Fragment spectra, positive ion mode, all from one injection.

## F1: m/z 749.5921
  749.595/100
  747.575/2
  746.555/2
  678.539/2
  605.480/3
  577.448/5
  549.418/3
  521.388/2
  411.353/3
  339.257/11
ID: Tentative formulas, best first: C45H81O8+, score 0.38. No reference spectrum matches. It comes off at 714 s.

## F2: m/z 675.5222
  675.523/100 C39H72NaO7+ (precursor)
  532.412/3
  531.407/6 C31H56NaO5+
  509.423/2
  503.375/4 C29H52NaO5+
  495.446/3 C31H59O4+
  476.343/3
  475.344/8 C27H48NaO5+
  453.362/2
  433.335/2
  421.296/3
  411.351/2 C25H47O4+
  405.300/2
  384.324/2
  383.318/5
  311.223/2
  294.215/3
  293.211/13
  265.180/9
  237.149/4
  183.177/3 C12H23O+
  127.114/2 C8H15O+
ID: Best ion formula, uncertain: C39H72NaO7+. It comes off at 718 s.

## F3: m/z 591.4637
  591.462/100 C34H64NaO6+ (precursor)
  589.477/15
  475.373/5 C28H52NaO4+
  425.366/11
  391.286/9 C22H40NaO4+
  383.322/7
  369.305/12 C22H41O4+
  355.286/5
ID: Composition C34H64NaO6+; not identified further. This scan alone may not settle the call. It comes off at 720 s.

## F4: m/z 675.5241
  675.522/100 C39H72NaO7+ (precursor)
  615.495/3 C37H68NaO5+ (loss of C2H4O2)
  495.448/2 C31H59O4+
  490.401/2
  489.391/4
  476.343/2
  475.344/9 C27H48NaO5+
  468.424/3
  467.410/6
  453.362/2 C27H49O5+
  448.317/4
  447.314/11 C25H44NaO5+
  425.329/4
  311.225/3 C18H31O4+
  293.204/1
  265.178/2 C14H26NaO3+
  211.210/2
  210.119/3
  209.117/22
  183.176/2 C12H23O+
  169.124/4 C10H17O2+
  141.128/2 C9H17O+
ID: Best ion formula, uncertain: C39H72NaO7+. It comes off at 723 s.

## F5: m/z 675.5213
  675.522/100 C39H72NaO7+ (precursor)
  673.505/2
  615.506/2 C39H67O5+ (loss of H5NaO2)
  518.431/2
  517.420/4 C31H58NaO4+
  496.448/2
  495.447/5 C31H59O4+
  476.344/2
  475.348/6
  453.355/3
  448.317/2
  447.320/4
  420.286/3
  419.280/12 C23H40NaO5+
  397.302/2
  311.223/2
  183.175/2 C12H23O+
  181.085/12
  95.085/2
ID: Best ion formula, uncertain: C39H72NaO7+. It comes off at 728 s.

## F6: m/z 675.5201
  675.522/100 C39H72NaO7+ (precursor)
  615.505/2
  518.433/4
  517.417/4 C29H57O7+
  496.448/2
  495.444/7
  475.350/5
  454.365/2
  425.331/2 C25H45O5+
  419.280/15 C23H40NaO5+
  397.294/3
  293.218/2
  237.148/3
  183.178/2
  181.085/14
  113.094/4
ID: Best ion formula, uncertain: C39H72NaO7+. It comes off at 730 s.

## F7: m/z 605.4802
  605.478/100 C35H66NaO6+ (precursor)
  462.367/2
  461.355/4
  441.394/2 C27H53O4+
  440.388/3
  439.378/15
  434.344/2
  433.337/2
  412.353/2
  411.351/7 C25H47O4+
  406.305/3
  405.300/15 C23H42NaO4+
  384.321/10
  383.320/38 C23H43O4+
  183.177/9 C12H23O+
  155.147/3
  127.112/6 C8H15O+
  109.104/5
ID: Ion C35H66NaO6+, likely [M+Na]+ of C35H66O6; structure open. This scan alone may not settle the call. It comes off at 734 s.

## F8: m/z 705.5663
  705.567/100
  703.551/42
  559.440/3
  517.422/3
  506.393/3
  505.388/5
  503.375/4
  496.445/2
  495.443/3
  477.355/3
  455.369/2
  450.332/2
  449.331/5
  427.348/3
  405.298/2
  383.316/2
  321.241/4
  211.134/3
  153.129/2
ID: Best ion formula, uncertain: C41H78NaO7+. This scan alone may not settle the call. It comes off at 747 s.

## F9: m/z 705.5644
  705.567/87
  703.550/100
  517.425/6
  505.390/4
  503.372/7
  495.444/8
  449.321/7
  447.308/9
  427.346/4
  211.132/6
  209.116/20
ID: Tentative formulas, best first: C38H77N2O9+, score 0.12. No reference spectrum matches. It comes off at 750 s.

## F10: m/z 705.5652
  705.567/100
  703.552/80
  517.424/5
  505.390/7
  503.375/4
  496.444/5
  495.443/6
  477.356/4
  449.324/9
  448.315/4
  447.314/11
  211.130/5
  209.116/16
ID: Best ion formula, uncertain: C41H78NaO7+. This ion alone may not settle the call. It comes off at 752 s.

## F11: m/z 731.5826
  731.579/100 C43H80NaO7+ (precursor)
  729.569/10
  559.433/9 C33H60NaO5+
  533.417/5
  321.239/17 C18H34NaO3+
ID: Best ion formula, uncertain: C43H80NaO7+. This ion alone may not settle the call. It comes off at 773 s.

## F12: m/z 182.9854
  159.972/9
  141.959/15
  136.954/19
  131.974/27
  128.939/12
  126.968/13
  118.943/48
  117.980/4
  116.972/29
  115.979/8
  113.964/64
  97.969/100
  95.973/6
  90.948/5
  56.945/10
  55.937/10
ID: Likely inorganic or metal-containing ion. It comes off at 803 s.

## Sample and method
Source given for the study: food metagenome
Instrument: maXis
Material: food and beverage
Extract: ethanol
Method: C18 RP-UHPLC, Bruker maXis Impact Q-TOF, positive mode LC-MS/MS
Study: Global Foodomics dataset 3500
Repository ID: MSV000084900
